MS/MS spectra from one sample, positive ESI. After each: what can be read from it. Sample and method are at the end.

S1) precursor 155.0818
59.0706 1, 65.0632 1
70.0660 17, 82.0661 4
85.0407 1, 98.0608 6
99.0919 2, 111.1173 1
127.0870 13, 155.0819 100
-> [M+H]+ of C7H10N2O2; probably Cyclo-prolylglycine, O=C1NCC(=O)N2CCCC12 or a near isomer. Class: Carboxylic acids and derivatives. Estimated probability 0.75. It comes off at 754 s.
Ranked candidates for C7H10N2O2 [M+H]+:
Cyclo-prolylglycine, O=C1NCC(=O)N2CCCC12 46%
not listed 54%
Peak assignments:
155.0819 C7H11N2O2+ (precursor)
127.0870 C6H11N2O+ (CO lost)
99.0919 C5H11N2+ (C2O2 lost)
98.0608 C5H8NO+ (C2H3NO lost)
85.0407 C3H5N2O+ (C4H6O lost)
82.0661 C5H8N+ (C2H3NO2 lost)
70.0660 C4H8N+ (C3H3NO2 lost)

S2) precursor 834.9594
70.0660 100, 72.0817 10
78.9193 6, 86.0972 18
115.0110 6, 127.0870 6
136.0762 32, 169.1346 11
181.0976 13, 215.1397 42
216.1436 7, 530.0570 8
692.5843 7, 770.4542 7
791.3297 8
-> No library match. No confident formula. Small ions: 169.1346 C9H17N2O+, 136.0762 C8H10NO+, 127.0870 C6H11N2O+, 86.0972 C5H12N+, 72.0817 C4H10N+, 70.0660 C4H8N+. Often a marker: 136.0762 (tyrosine immonium), 86.0972 (leucine or isoleucine immonium), 70.0660 (proline immonium); isomers are possible. It comes off at 381 s.

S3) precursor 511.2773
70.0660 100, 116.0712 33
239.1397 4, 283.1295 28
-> Likely formula C24H38N4O8 ([M+H]+, ion C24H39N4O8+). This scan alone may not settle the call. Estimated probability 0.87. It comes off at 432 s.
Peak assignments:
283.1295 C13H19N2O5+
116.0712 C5H10NO2+
70.0660 C4H8N+

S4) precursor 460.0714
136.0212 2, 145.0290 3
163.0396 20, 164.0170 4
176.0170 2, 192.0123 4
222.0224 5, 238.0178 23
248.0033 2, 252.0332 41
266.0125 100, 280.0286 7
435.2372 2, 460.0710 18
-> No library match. Tentative formulas, best first: C21H18NO9S+ (score 0.57, explains 87%). Assuming C21H18NO9S+: fragments: 280.0286 C12H10NO5S+, 266.0125 C11H8NO5S+, 252.0332 C11H10NO4S+, 238.0178 C10H8NO4S+, 222.0224 C10H8NO3S+, 192.0123 C9H6NO2S+, 164.0170 C8H6NOS+, 163.0396 C9H7O3+. It comes off at 473 s.

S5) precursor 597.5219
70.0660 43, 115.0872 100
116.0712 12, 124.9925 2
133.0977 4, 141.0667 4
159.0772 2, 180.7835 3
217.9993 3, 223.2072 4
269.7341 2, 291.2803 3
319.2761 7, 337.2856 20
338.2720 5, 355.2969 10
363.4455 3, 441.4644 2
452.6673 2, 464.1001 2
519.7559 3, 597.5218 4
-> Likely formula C35H68N2O5 ([M+H]+, ion C35H69N2O5+). Class: Carboxylic acids and derivatives. Estimated probability 0.98. It comes off at 693 s.
Ranked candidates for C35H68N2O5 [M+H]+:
CCCCCCCCCCCCC(CC(=O)NC(CCCN)C(=O)O)OC(=O)CCCCCCCCCCCC(C)C (in silico) 10%
CC(C)CCCCCCCCCCCC(=O)OC(CCCCCCCCCC(C)C)CC(=O)NC(CCCN)C(=O)O (in silico) 5%
CCCCCCCCCCCCCCC(=O)OC(CCCCCCC)CCCCCCC(=O)NC(CCCN)C(=O)O 3%
5-amino-2-(9-undecanoyloxynonadecanoylamino)pentanoic acid, CCCCCCCCCCC(=O)OC(CCCCCCCCCC)CCCCCCCC(=O)NC(CCCN)C(=O)O 3%
not listed 79%
Peak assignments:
597.5218 C35H69N2O5+ (precursor)
355.2969 C20H39N2O3+
337.2856 C20H37N2O2+
319.2761 C20H35N2O+
141.0667 C6H9N2O2+
116.0712 C5H10NO2+
115.0872 C5H11N2O+
70.0660 C4H8N+

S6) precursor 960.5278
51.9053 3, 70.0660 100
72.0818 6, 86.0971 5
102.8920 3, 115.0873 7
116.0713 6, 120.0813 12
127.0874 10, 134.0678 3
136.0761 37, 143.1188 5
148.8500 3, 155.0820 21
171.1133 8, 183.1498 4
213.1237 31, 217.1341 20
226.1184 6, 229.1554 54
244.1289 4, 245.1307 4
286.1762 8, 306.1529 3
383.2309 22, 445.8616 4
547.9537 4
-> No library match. No confident formula. Small ions: 171.1133 C8H15N2O2+, 155.0820 C7H11N2O2+, 143.1188 C7H15N2O+, 136.0761 C8H10NO+, 127.0874 C6H11N2O+, 120.0813 C8H10N+, 116.0713 C5H10NO2+, 115.0873 C5H11N2O+, 86.0971 C5H12N+, 70.0660 C4H8N+. Often a marker: 136.0761 (tyrosine immonium), 70.0660 (proline immonium); isomers are possible. It comes off at 378 s.

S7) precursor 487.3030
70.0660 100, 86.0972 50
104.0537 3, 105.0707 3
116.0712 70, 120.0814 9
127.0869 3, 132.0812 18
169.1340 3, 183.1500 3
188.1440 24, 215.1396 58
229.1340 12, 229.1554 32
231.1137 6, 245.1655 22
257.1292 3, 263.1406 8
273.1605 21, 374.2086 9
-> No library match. Tentative formulas, best first: C24H43N2O8+ (score 0.44, explains 92%). Small ions: 132.0812 C9H10N+, 120.0814 C8H10N+, 116.0712 C5H10NO2+, 86.0972 C5H12N+, 70.0660 C4H8N+. Often a marker: 86.0972 (leucine or isoleucine immonium), 70.0660 (proline immonium); isomers are possible. It comes off at 403 s.

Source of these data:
Organism or sample type: Akkermansia muciniphila
Mass spectrometer: Q Exactive
Study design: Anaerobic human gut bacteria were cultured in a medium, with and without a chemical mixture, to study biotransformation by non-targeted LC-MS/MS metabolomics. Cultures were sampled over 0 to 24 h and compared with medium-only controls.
Treatment: chemical mixture added
Time: 6 h
Strain: ATCC BAA-835
Extract: methanol-water 1:1
Method: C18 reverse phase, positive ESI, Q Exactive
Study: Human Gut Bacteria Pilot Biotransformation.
Keywords: biotransformation, hamburger
